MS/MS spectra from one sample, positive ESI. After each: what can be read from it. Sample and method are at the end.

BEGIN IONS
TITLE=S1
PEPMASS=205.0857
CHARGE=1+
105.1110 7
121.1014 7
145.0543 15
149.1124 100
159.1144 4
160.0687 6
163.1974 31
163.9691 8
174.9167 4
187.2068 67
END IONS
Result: Best ion formula, uncertain: C12H13O3+. This scan alone may not settle the call. Much of the strong signal is not assigned to this ion. It comes off at 518 s.

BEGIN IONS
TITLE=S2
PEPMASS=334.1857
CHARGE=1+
97.0647 100 C6H9O+
99.0439 56 C5H7O2+
101.0599 63 C5H9O2+
113.0600 34 C6H9O2+
115.0758 58 C6H11O2+
119.0857 38 C9H11+
120.0892 34
123.0808 42 C8H11O+
169.0861 59 C9H13O3+
316.1905 48
END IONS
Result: Best ion formula, uncertain: C15H28NO7+. The call may need more than this one scan. Estimated probability 0.79. It comes off at 526 s.

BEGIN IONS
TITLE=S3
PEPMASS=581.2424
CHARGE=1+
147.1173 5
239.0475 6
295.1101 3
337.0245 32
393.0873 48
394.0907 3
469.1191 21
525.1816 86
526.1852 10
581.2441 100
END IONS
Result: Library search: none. Formula: undetermined. Mass differences fit C4H8 to 525.1816. By mass alone: 147.1173 C11H15+. It comes off at 483 s.

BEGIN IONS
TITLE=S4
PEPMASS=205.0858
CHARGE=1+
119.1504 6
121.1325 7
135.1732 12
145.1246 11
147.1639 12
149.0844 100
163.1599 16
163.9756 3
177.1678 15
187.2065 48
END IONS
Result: Best ion formula, uncertain: C12H13O3+. This scan alone may not settle the call. Much of the strong signal is not assigned to this ion. It comes off at 497 s.

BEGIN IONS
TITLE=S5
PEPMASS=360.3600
119.0858 41 C9H11+
120.0890 2
240.2693 14 C16H34N+
241.2727 2
242.2849 3 C16H36N+
360.3631 100 C25H46N+ (precursor)
END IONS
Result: [M]+ of C25H46N; a weak lead is (4-ethylphenyl)methyl-dimethyl-tetradecylazanium, CCCCCCCCCCCCCC[N+](C)(C)Cc1ccc(CC)cc1 or something close to it. Class: Benzene and substituted derivatives. Estimated probability 0.61. It comes off at 525 s.
Ranked candidates for C25H46N [M]+: (4-ethylphenyl)methyl-dimethyl-tetradecylazanium, CCCCCCCCCCCCCC[N+](C)(C)Cc1ccc(CC)cc1 (0.61); not listed (0.39)

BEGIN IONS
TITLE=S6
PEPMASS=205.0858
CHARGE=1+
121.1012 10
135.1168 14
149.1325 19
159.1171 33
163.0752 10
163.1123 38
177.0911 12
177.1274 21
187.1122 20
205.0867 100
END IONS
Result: Best ion formula, uncertain: C12H13O3+. This scan alone may not settle the call. It comes off at 497 s.

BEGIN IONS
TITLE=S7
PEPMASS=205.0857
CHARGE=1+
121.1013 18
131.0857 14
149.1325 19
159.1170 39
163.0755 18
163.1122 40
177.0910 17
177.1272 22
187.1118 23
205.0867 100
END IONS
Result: Best ion formula, uncertain: C12H13O3+. This scan alone may not settle the call. It comes off at 517 s.

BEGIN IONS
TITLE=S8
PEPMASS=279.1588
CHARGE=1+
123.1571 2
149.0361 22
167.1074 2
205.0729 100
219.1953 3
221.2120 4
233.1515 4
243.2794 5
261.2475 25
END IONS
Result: The ion is C16H23O4+. This scan alone may not settle the call. Much of the strong signal is not assigned to this ion. It comes off at 506 s.

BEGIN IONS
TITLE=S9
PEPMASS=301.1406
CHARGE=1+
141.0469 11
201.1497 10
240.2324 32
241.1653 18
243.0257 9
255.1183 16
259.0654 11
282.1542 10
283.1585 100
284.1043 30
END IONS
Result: The ion is C16H22NaO4+. This ion alone may not settle the call. Much of the strong signal is not assigned to this ion. It comes off at 508 s.

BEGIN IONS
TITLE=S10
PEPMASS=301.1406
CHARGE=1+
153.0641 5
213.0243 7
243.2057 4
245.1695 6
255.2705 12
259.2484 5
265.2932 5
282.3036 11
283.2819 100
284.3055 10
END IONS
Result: The ion is C16H22NaO4+. This ion alone may not settle the call. Much of the strong signal is not assigned to this ion. It comes off at 517 s.

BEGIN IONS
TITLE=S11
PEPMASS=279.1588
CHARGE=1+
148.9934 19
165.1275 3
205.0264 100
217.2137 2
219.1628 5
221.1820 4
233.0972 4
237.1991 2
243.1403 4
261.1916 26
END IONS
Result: The ion is C16H23O4+. This scan alone may not settle the call. Much of the strong signal is not assigned to this ion. It comes off at 497 s.

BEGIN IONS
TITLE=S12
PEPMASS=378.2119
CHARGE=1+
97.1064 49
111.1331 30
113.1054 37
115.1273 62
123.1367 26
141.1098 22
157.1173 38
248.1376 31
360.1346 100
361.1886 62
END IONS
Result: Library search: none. Formula: undetermined. It comes off at 494 s.

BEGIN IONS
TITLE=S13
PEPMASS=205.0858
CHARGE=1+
107.1066 3
131.1615 4
135.1533 9
145.0856 7
147.1592 9
149.0597 100 C9H9O2+ (C3H4O lost)
161.2020 12
163.1846 31
164.0497 3
187.0588 55
END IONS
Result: Best ion formula, uncertain: C12H13O3+. Estimated probability 0.66. It comes off at 509 s.

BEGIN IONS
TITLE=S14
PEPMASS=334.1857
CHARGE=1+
91.0536 38 C7H7+
97.0650 53 C6H9O+
99.0437 61 C5H7O2+
101.0600 47 C5H9O2+
113.0596 37 C6H9O2+
115.0754 52 C6H11O2+
119.0855 86 C9H11+
120.0893 65
169.0849 39
241.2717 100
END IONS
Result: Best ion formula, uncertain: C15H28NO7+. The call may need more than this one scan. Estimated probability 0.74. It comes off at 498 s.

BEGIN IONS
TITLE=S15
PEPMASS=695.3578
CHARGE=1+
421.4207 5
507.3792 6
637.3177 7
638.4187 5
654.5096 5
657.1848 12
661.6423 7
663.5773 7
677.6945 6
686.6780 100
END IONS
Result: Best ion formula, uncertain: C35H57N2O8P2+. This ion alone may not settle the call. Much of the strong signal is not assigned to this ion. It comes off at 482 s.

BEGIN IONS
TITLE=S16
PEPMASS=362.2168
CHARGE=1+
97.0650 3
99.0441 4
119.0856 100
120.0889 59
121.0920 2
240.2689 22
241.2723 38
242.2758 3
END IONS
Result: Best ion formula, uncertain: C17H32NO7+. The call may need more than this one scan. It comes off at 507 s.

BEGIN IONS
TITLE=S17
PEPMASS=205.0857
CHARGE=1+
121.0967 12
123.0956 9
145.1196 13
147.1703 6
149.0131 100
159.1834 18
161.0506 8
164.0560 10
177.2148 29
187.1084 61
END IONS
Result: Best ion formula, uncertain: C12H13O3+. This scan alone may not settle the call. Much of the strong signal is not assigned to this ion. It comes off at 528 s.

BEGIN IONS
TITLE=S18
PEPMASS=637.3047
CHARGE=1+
337.0241 7 C11H15O8P2+
393.0869 17 C15H23O8P2+
469.1184 5 C21H27O8P2+
525.1808 39 C25H35O8P2+
581.2432 100 C29H43O8P2+ (C4H8 lost)
637.3063 12 C33H51O8P2+ (precursor)
END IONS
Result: Best ion formula, uncertain: C33H51O8P2+. This ion alone may not settle the call. Estimated probability 0.72. It comes off at 490 s.

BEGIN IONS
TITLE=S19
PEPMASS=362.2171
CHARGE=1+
91.0539 27 C7H7+
97.0645 30 C6H9O+
99.0439 44 C5H7O2+
115.0753 21 C6H11O2+
119.0856 77 C9H11+
120.0888 48
136.1122 100 C9H14N+
137.1155 57
241.2727 28
269.3039 26
END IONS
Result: Best ion formula, uncertain: C17H32NO7+. The call may need more than this one scan. Estimated probability 0.58. It comes off at 515 s.

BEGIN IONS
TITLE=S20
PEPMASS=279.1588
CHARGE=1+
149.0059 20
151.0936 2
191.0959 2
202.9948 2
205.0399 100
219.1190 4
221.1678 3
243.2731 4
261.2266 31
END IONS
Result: The ion is C16H23O4+. This scan alone may not settle the call. Much of the strong signal is not assigned to this ion. It comes off at 523 s.

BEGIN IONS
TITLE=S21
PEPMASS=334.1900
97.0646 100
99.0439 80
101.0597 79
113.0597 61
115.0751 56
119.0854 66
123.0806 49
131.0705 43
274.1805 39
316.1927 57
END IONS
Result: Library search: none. Formula: undetermined. By mass alone: 131.0705 C6H11O3+, 123.0806 C8H11O+, 119.0854 C9H11+, 113.0597 C6H9O2+, 101.0597 C5H9O2+, 99.0439 C5H7O2+, 97.0646 C6H9O+. It comes off at 510 s.

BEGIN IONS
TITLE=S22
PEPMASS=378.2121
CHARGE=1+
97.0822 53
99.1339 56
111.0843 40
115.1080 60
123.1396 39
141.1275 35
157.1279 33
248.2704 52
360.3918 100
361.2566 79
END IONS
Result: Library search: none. Formula: undetermined. By mass alone: 141.1275 C9H17O+. It comes off at 524 s.

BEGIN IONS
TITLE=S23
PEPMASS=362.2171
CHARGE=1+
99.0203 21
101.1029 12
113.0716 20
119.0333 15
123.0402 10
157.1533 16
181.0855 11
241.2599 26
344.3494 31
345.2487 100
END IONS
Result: The ion is C17H32NO7+. This scan alone may not settle the call. Much of the strong signal is not assigned to this ion. It comes off at 495 s.

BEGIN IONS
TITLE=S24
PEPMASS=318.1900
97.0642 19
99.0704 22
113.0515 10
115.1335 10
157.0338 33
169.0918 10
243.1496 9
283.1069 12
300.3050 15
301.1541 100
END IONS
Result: The ion is C15H28NO6+. This scan alone may not settle the call. It comes off at 476 s.

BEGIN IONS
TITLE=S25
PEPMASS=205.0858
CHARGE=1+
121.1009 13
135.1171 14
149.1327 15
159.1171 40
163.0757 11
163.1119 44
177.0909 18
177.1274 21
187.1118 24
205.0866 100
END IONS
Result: Best ion formula, uncertain: C12H13O3+. This scan alone may not settle the call. It comes off at 508 s.

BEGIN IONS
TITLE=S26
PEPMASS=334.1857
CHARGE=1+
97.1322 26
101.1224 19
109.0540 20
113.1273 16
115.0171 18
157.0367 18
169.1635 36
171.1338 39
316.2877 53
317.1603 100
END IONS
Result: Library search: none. Formula: undetermined. Mass differences fit NH3 to 317.1603. It comes off at 498 s.

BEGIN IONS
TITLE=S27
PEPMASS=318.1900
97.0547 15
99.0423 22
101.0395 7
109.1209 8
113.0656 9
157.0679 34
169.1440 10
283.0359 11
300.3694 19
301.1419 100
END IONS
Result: The ion is C15H28NO6+. This scan alone may not settle the call. Much of the strong signal is not assigned to this ion. It comes off at 512 s.

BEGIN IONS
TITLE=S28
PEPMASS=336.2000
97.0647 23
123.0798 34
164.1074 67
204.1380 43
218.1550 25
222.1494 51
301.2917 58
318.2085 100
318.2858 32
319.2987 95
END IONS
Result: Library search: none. Formula: undetermined. By mass alone: 164.1074 C10H14NO+, 97.0647 C6H9O+. It comes off at 480 s.

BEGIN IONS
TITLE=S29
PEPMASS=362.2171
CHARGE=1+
97.0646 23 C6H9O+
99.0440 31 C5H7O2+
101.0598 12 C5H9O2+
113.0595 15 C6H9O2+
115.0754 8 C6H11O2+
119.0856 100 C9H11+
120.0889 53
123.0809 6 C8H11O+
240.2688 19
241.2724 36
END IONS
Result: Ion C17H32NO7+, likely [M+NH4]+ of C17H28O7; structure open. This scan alone may not settle the call. Estimated probability 0.74. It comes off at 495 s.

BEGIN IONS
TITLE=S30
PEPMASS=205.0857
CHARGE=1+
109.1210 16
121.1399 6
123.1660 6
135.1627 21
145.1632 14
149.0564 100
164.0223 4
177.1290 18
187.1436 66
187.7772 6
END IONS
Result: Best ion formula, uncertain: C12H13O3+. This scan alone may not settle the call. Much of the strong signal is not assigned to this ion. It comes off at 474 s.

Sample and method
Source: Homo sapiens
Acquired on: LTQ Orbitrap Velos
Sample metadata: treatment: Ebola virus infection; extract: chloroform/methanol lipid phase (MPLEx); material: hepatocarcinoma cell line cells; time: 8 h; method: lipidomics LC-MS/MS positive mode, LTQ Orbitrap Velos
Study: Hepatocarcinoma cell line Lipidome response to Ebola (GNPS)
